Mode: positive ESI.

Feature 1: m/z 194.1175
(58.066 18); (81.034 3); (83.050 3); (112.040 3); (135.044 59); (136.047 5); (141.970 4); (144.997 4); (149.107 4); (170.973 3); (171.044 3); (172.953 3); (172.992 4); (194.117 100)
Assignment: Low-mass fragments fit 112.040 C5H6NO2+, 83.050 C5H7O+, 81.034 C5H5O+, 58.066 C3H8N+. RT 3.2 min.

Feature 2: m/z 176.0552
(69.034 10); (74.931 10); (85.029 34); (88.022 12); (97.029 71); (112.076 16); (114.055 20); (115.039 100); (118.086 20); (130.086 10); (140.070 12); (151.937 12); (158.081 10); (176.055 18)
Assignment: Low-mass fragments fit 115.039 C5H7O3+, 114.055 C5H8NO2+, 97.029 C5H5O2+, 85.029 C4H5O2+, 69.034 C4H5O+. RT 3.3 min.

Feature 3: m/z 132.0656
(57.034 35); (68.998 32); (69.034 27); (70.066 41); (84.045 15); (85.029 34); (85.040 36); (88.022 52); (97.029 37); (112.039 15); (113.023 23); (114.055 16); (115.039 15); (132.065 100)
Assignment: Low-mass fragments fit 115.039 C5H7O3+, 114.055 C5H8NO2+, 85.040 C3H5N2O+, 85.029 C4H5O2+, 84.045 C4H6NO+, 70.066 C4H8N+, 69.034 C4H5O+, 57.034 C3H5O+. Often a marker: 84.045 (glutamate or glutamine fragment), 70.066 (proline immonium); isomers are possible. RT 3.3 min.

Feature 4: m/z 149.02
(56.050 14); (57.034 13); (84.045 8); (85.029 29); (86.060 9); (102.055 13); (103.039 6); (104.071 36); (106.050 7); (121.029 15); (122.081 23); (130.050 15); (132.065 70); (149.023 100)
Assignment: Low-mass fragments fit 85.029 C4H5O2+, 57.034 C3H5O+. RT 3.3 min.

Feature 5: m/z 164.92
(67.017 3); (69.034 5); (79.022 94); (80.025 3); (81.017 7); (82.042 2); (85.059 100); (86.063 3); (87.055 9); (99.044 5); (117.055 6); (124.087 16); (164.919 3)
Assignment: Unknown. RT 3.3 min.

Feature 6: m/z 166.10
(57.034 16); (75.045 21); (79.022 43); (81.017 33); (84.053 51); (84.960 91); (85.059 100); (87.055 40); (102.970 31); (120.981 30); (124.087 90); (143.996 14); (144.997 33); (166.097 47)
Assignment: Low-mass fragments fit 57.034 C3H5O+. RT 3.3 min.

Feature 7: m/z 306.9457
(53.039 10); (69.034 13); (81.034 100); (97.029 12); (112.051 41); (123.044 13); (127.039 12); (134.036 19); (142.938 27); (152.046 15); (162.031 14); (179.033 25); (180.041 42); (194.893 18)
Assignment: Low-mass fragments fit 97.029 C5H5O2+, 81.034 C5H5O+, 69.034 C4H5O+, 53.039 C4H5+. RT 3.4 min.

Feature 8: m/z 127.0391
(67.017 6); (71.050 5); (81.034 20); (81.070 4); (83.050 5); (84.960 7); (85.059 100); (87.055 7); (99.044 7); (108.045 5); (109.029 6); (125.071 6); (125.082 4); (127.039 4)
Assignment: Low-mass fragments fit 109.029 C6H5O2+, 99.044 C5H7O2+, 81.034 C5H5O+, 71.050 C4H7O+. RT 3.4 min.

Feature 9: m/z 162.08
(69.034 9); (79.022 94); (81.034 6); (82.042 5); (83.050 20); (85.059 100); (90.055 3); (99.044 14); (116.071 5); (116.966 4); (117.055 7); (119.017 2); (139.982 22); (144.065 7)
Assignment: Not annotated. RT 3.5 min.

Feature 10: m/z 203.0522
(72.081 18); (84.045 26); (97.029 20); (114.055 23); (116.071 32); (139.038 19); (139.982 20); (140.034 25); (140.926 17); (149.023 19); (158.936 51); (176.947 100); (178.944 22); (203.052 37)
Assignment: Unknown. RT 3.5 min.

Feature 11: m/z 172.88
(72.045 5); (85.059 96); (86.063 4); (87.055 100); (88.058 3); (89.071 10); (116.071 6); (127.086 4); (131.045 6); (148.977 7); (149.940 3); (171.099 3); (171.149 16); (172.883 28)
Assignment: Unknown. RT 3.5 min.

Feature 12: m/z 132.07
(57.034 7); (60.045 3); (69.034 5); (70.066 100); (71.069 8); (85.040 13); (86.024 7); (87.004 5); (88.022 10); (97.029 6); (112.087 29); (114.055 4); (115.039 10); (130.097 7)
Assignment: Not annotated. RT 3.5 min.

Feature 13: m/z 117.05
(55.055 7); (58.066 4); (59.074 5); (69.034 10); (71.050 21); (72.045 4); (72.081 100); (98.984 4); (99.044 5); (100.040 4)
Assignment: Low-mass fragments fit 55.055 C4H7+. RT 3.5 min.

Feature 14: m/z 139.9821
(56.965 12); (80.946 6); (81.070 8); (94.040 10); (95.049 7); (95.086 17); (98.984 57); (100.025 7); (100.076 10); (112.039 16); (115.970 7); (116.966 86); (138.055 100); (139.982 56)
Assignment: Unassigned. RT 3.5 min.

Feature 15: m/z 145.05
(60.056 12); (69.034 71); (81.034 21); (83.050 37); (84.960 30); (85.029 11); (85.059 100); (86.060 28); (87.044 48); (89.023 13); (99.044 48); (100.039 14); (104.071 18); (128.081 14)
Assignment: Low-mass fragments fit 100.039 C4H6NO2+, 99.044 C5H7O2+, 87.044 C4H7O2+, 85.029 C4H5O2+, 83.050 C5H7O+, 81.034 C5H5O+, 69.034 C4H5O+. RT 3.5 min.

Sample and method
Source: Nostoc punctiforme
Instrument: Q Exactive
Preparation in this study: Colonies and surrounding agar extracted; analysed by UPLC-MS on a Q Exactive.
Extract: colony and surrounding agar
Medium: BG110 agar (no nitrogen)
Genotype: wild type
Strain: ATCC 29133 (PCC 73102)
Dataset: Nostoc punctiforme ATCC 29133
Repository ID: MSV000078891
